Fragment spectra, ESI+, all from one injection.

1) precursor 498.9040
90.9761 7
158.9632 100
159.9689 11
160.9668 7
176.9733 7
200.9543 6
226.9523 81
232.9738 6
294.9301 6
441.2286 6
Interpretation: Likely inorganic or metal-containing ion. tR 616 s.

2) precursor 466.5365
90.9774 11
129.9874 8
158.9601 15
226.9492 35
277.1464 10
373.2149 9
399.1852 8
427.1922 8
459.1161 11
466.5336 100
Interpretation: Tentative composition C32H68N+. A better scan would help confirm this. tR 586 s.

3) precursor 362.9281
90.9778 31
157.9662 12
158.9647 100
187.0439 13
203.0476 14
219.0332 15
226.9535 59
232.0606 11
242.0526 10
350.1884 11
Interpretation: Likely inorganic or metal-containing ion. A better scan would help confirm this. tR 590 s.

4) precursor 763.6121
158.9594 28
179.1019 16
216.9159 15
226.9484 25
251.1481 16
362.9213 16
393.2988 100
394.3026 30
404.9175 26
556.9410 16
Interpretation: Tentative composition C44H84NaO8+. A better scan would help confirm this. Some main peaks are unassigned, so the spectrum may be mixed. tR 556 s.

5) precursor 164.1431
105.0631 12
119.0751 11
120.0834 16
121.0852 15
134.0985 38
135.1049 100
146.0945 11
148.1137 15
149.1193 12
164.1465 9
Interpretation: Composition C11H18N+; not identified further. A better scan would help confirm this. Some main peaks are unassigned, so the spectrum may be mixed. tR 594 s.

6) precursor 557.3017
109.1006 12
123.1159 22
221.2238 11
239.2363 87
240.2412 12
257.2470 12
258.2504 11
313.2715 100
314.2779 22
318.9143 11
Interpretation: A weak lead: SQMG 16:0, C25H48O11S, [M+H]+. tR 384 s.
Peak formulas, by exact mass: 109.1006 C8H13+; 123.1159 C9H15+; 221.2238 C16H29+; 239.2363 C16H31O+; 257.2470 C16H33O2+; 313.2715 C19H37O3+

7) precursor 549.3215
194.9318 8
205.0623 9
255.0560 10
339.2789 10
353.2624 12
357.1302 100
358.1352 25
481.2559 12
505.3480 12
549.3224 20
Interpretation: [M+Na]+ of C32H46O6; a weak lead is C=C(C)C(CC=C(C)C)CC1(CC=C(C)C)C(=O)C2=C(OC(C)C(C)C2=O)C(C(CCC)CC(=O)O)=C1O or something close to it. A better scan would help confirm this. tR 487 s.
Peak formulas, by exact mass: 353.2624 C19H38NaO4+; 549.3224 precursor
Ranked candidates for C32H46O6 [M+Na]+: C=C(C)C(CC=C(C)C)CC1(CC=C(C)C)C(=O)C2=C(OC(C)C(C)C2=O)C(C(CCC)CC(=O)O)=C1O, p=21%; C=C(C)CCC1(CC2CC(C(=C)C)C2(C)C)C(=O)C2=C(OC(C)C(C)C2=O)C(C(CCC)CC(=O)O)=C1O, p=18%; C=C(C)C1C(CC2(CC=C(C)C)C(=O)C(C(CCC)CC(=O)O)=C3OC(C)(C)CC(=O)C3=C2O)CC1(C)C, p=7%; C=C(C)CCC(CC1(CC=C(C)C)C(=O)C(C(CCC)CC(=O)O)=C(O)C2=C1OC(C)C(C)C2=O)C(=C)C, p=5%; something else, p=49%

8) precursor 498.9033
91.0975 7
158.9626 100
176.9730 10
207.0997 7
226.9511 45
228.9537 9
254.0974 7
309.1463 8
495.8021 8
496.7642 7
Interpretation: Likely inorganic or metal-containing ion. A better scan would help confirm this. tR 582 s.

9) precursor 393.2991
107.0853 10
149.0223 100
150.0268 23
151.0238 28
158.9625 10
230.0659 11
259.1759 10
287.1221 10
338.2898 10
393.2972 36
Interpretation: Tentative composition C24H41O4+. A better scan would help confirm this. tR 554 s.
Peak formulas, by exact mass: 107.0853 C8H11+; 149.0223 C8H5O3+; 393.2972 precursor

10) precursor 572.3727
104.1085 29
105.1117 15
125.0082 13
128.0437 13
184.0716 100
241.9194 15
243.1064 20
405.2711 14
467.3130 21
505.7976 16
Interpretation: Tentative composition C30H55NO7P+. tR 389 s.
Peak formulas, by exact mass: 104.1085 C5H14NO+; 184.0716 C5H15NO4P+

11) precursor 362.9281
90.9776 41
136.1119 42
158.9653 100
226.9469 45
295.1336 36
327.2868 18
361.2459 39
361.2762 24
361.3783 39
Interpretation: Likely inorganic or metal-containing ion. A better scan would help confirm this. tR 536 s.

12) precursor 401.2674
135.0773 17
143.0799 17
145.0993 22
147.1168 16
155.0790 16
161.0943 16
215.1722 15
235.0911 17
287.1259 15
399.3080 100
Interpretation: Tentative composition C23H38NaO4+. Another ion of the same compound would help confirm this. Some main peaks are unassigned, so the spectrum may be mixed. tR 441 s.

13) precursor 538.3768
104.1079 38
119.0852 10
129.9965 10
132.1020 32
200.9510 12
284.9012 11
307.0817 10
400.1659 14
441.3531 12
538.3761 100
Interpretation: Tentative composition C30H52NO7+. A better scan would help confirm this. tR 371 s.

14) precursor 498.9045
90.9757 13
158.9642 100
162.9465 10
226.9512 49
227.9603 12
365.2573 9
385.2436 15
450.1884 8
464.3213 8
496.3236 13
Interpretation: Likely inorganic or metal-containing ion. tR 518 s.

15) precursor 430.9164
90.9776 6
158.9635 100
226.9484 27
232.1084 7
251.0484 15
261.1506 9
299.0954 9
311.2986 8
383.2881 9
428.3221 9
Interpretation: Likely inorganic or metal-containing ion. tR 583 s.

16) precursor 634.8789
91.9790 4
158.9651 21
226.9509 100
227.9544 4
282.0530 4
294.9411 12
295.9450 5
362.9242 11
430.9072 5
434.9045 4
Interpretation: Likely inorganic or metal-containing ion. tR 584 s.

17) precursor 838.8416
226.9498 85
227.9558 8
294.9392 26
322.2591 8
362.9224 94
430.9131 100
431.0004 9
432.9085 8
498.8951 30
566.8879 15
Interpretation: Likely salt cluster ion: C12H12O24Na13+. tR 596 s.

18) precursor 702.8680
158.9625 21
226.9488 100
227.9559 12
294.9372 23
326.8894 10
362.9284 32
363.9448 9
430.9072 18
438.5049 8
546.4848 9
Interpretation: Likely salt cluster ion: C10H6O16F6Na9+. A better scan would help confirm this. tR 558 s.

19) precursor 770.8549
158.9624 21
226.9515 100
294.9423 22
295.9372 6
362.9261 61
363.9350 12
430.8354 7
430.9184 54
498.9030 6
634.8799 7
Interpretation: Likely salt cluster ion: C11H7O18F6Na10+. A better scan would help confirm this. tR 590 s.

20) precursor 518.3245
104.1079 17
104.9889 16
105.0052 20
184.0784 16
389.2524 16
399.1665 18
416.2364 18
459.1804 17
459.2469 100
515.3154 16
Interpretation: Likely the lipid LPC 16:0 (C24H50NO7P, [M+Na]+). A better scan would help confirm this. tR 375 s.
Peak formulas, by exact mass: 104.1079 C5H14NO+; 459.2469 C21H41NaO7P+ (C3H9N lost)

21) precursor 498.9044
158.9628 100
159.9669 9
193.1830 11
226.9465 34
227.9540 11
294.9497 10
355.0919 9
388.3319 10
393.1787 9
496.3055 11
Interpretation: Likely inorganic or metal-containing ion. A better scan would help confirm this. tR 552 s.

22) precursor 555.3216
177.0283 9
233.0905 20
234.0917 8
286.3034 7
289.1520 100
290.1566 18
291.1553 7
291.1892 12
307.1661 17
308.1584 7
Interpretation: Composition C24H54NaO8P2+; not identified further. A better scan would help confirm this. tR 372 s.
Peak formulas, by exact mass: 177.0283 C4H11NaO4P+

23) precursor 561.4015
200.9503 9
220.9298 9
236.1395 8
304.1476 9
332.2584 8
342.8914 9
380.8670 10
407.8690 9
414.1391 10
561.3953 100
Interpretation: Tentative composition C27H59N2NaO6P+. Another ion of the same compound would help confirm this. tR 418 s.

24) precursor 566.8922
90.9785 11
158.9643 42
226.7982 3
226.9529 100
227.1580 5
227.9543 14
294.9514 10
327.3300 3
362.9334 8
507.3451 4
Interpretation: Likely salt cluster ion: C8O8F12Na5+. tR 614 s.

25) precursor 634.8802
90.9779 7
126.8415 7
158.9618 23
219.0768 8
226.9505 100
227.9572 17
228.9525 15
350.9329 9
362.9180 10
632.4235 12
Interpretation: Likely inorganic or metal-containing ion. A better scan would help confirm this. tR 549 s.

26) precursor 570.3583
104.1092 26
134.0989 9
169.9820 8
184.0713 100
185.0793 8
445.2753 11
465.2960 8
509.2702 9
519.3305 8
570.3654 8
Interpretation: A weak lead: LPC 22:5, C30H52NO7P, [M+H]+. tR 380 s.
Peak formulas, by exact mass: 184.0713 C5H15NO4P+; 185.0793 C9H13O4+; 445.2753 C23H42O6P+

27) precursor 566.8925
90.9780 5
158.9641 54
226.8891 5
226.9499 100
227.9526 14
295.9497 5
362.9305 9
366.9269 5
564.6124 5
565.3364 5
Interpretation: Likely inorganic or metal-containing ion. tR 573 s.

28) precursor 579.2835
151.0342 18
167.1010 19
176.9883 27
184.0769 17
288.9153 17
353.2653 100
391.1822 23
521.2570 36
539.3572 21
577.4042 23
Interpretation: Composition C25H48NaO11S+; not identified further. A better scan would help confirm this. tR 378 s.

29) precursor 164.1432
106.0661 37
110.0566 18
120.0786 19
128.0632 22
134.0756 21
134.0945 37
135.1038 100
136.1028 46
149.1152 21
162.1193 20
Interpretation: Likely formula C11H17N ([M+H]+, ion C11H18N+). Some main peaks are unassigned, so the spectrum may be mixed. tR 528 s.

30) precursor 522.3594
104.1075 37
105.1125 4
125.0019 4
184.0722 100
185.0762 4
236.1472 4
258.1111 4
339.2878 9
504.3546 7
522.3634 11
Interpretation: Composition C26H53NO7P+; not identified further. Likely class: Glycerophospholipids. A better scan would help confirm this. tR 382 s.
Peak formulas, by exact mass: 104.1075 C5H14NO+; 184.0722 C5H15NO4P+; 339.2878 C21H39O3+

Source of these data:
Species named by the depositors: Scleractinia
Mass spectrometer: maXis
Preparation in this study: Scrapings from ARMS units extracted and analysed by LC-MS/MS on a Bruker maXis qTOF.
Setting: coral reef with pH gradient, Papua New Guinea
Material: ARMS unit scrapings
Method: maXis qTOF LC-MS
Title: Papua New Guinea pH gradient ARMS
MassIVE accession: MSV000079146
